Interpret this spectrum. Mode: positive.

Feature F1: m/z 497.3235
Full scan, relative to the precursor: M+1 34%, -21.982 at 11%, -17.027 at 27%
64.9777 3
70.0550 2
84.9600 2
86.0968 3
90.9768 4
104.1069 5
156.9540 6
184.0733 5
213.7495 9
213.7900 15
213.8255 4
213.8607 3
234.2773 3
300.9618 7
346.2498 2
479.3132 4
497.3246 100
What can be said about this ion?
Precursor loses H2O to 479.3132. By mass alone: 104.1069 C5H14NO+, 86.0968 C5H12N+. Possible markers: 104.1069 (choline). RT = 456 s Energy setting: 40.

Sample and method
Organism: Triticum aestivum
Mass spectrometer: Thermo Q Exactive HF-X Orbitrap
Material: grain
Strain: Zhoumai 22
Method: positive polarity, C18
Extract: 80% methanol
This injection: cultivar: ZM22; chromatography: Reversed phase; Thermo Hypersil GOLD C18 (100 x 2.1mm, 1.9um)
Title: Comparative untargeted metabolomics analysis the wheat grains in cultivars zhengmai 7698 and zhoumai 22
